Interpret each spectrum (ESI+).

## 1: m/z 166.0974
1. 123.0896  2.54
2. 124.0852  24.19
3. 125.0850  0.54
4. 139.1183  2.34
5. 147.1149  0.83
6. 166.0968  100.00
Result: Ion formula probably C8H12N3O+. This scan alone may not settle the call. Retention time: 8.5 min.

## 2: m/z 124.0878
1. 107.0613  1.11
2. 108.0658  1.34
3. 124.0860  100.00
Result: Ion formula probably C6H10N3+. This scan alone may not settle the call. Retention time: 8.2 min.

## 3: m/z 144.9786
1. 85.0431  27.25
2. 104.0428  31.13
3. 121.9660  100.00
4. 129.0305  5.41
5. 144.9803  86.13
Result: Reads as inorganic or metal-containing ion. This scan alone may not settle the call. Retention time: 9.0 min.

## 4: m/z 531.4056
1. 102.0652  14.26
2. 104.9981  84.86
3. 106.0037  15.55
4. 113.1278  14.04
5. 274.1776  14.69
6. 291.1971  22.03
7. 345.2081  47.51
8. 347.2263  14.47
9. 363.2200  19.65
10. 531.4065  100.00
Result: Likely CCCCCCCCCCCCOC(=O)CCSCCC(=O)OCCCCCCC(O)CCCCC or a close isomer (C30H58O5S, [M+H]+). Likely class: Carboxylic acids and derivatives. Retention time: 8.9 min.
Peak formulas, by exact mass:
- 345.2081 C18H33O4S+
- 347.2263 C18H35O4S+
- 363.2200 C18H35O5S+
- 531.4065 precursor
Ranked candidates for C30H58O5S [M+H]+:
- Didodecyl 3,3'-sulphinylbispropionate, CCCCCCCCCCCCOC(=O)CC[S+]([O-])CCC(=O)OCCCCCCCCCCCC (0.30)
- CCCCCCCCCCCCOC(=O)CCSCCC(=O)OCCCCCCC(O)CCCCC (0.09)
- CCCCCCCCCCCCOC(=O)CCSCC(O)C(=O)OCCCCCCCCCCCC (0.04)
- not listed (0.57)

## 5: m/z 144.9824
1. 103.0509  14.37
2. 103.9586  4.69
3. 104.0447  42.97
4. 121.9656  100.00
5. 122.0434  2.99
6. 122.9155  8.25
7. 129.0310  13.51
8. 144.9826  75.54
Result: Reads as inorganic or metal-containing ion. Retention time: 9.1 min.

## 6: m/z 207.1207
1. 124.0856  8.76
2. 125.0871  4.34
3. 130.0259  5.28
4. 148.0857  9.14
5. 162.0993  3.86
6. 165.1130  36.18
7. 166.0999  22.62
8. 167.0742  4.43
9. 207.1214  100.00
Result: Ion formula probably C8H16N4NaO+. Another ion of the same compound would help confirm this. Retention time: 8.6 min.
Peak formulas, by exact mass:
- 162.0993 C7H13N3Na+
- 165.1130 C8H13N4+
- 207.1214 precursor

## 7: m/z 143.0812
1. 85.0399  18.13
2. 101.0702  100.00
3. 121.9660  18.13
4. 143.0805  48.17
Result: C6H11N2O2+; most likely C6H10N2O2 as [M+H]+. No structure assigned. Retention time: 8.9 min.
Peak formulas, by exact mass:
- 85.0399 C3H5N2O+
- 101.0702 C4H9N2O+
- 143.0805 precursor

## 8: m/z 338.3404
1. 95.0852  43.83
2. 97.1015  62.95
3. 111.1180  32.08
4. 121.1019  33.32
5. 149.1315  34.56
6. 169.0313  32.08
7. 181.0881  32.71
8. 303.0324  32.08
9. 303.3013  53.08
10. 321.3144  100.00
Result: Losses from the precursor: NH3 to 321.3144. By mass alone: 121.1019 C9H13+, 97.1015 C7H13+, 95.0852 C7H11+. Retention time: 8.3 min.

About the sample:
Species: Homo sapiens
Acquired on: maXis
Preparation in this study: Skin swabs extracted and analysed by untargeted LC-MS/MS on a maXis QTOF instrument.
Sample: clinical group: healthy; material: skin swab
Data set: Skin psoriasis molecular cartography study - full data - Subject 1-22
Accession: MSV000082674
